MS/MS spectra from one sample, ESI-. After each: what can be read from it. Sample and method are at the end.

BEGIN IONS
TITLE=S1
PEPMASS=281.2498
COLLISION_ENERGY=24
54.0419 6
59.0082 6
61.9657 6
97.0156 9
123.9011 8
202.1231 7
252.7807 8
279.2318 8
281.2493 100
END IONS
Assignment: Tentative composition C18H33O2-. This scan alone may not settle the call. It comes off at 7.1 min.

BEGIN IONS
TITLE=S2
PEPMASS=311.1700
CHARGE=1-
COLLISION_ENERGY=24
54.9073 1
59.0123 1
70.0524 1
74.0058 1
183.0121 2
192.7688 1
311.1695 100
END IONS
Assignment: Tentative composition C17H27O3S-. It comes off at 7.0 min.

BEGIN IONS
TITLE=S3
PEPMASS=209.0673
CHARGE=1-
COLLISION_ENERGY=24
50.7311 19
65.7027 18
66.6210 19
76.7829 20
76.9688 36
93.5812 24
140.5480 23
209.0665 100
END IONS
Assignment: Reads as inorganic or metal-containing ion. This scan alone may not settle the call. It comes off at 7.0 min.

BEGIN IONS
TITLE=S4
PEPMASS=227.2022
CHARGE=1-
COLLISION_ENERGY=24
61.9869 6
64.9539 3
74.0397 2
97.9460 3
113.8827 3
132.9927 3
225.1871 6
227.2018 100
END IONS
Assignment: Tentative composition C14H27O2-. This scan alone may not settle the call. It comes off at 7.2 min.

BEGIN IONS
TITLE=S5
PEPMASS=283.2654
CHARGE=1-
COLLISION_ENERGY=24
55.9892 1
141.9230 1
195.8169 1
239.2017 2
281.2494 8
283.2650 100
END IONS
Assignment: Likely formula C18H36O2 ([M-H]-, ion C18H35O2-). It comes off at 6.9 min.

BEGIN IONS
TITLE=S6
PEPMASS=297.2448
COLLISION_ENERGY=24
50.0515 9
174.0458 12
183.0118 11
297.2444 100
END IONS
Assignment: Tentative composition C18H33O3-. The spectrum may be mixed. It comes off at 6.9 min.

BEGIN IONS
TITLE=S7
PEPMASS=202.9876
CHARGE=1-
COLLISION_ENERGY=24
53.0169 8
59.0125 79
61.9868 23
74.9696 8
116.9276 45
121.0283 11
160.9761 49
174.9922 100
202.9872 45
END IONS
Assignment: Neutral losses: CO to 174.9922, C2H2O to 160.9761. It comes off at 6.9 min.

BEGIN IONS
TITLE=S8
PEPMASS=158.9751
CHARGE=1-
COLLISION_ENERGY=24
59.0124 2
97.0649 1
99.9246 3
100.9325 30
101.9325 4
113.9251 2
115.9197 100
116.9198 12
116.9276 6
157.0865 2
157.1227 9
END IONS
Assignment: Reads as inorganic or metal-containing ion. It comes off at 6.9 min.

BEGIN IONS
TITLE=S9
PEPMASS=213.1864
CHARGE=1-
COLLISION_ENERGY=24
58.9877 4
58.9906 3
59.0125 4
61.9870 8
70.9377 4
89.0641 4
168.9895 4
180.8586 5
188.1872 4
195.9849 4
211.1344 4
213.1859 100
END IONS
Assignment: Tentative composition C13H25O2-. This scan alone may not settle the call. It comes off at 6.8 min.

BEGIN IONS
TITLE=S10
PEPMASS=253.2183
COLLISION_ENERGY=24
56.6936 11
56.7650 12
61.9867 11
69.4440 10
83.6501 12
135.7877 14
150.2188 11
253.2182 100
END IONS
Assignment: Tentative composition C16H29O2-. This scan alone may not settle the call. It comes off at 6.9 min.

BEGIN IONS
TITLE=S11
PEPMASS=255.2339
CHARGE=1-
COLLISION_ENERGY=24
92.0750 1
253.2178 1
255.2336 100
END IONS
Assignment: Likely formula C16H32O2 ([M-H]-, ion C16H31O2-). It comes off at 6.8 min.

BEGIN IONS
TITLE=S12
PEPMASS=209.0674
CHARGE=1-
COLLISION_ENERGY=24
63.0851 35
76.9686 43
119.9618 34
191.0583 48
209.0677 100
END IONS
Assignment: Reads as inorganic or metal-containing ion. This scan alone may not settle the call. It comes off at 6.9 min.

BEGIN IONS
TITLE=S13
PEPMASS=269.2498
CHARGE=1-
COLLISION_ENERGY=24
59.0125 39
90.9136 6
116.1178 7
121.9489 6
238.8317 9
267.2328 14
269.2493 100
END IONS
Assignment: Tentative composition C17H33O2-. The spectrum may be mixed. It comes off at 7.0 min.

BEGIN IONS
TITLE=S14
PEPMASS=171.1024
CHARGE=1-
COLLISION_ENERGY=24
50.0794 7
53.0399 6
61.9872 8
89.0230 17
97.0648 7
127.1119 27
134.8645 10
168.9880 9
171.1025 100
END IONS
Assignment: Neutral losses: CO2 to 127.1119. The spectrum may be mixed. It comes off at 6.9 min.

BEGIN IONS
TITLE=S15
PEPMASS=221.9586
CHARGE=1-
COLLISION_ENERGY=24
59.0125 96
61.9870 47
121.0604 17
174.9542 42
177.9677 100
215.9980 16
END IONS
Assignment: Reads as inorganic or metal-containing ion. It comes off at 7.1 min.

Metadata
Sample origin: Homo sapiens
Mass spectrometer: Thermo Q Exactive Orbitrap
Study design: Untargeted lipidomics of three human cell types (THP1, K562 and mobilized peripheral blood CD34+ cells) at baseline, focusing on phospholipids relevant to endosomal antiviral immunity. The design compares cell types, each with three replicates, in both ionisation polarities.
Run details: strain: mobilized peripheral blood CD34+ cells; material: cultured cells; group: mPB-CD34+; chromatography: Reversed phase; ACQUITY UPLC HSS T3 (150 x 2.1mm,1.8um)
Data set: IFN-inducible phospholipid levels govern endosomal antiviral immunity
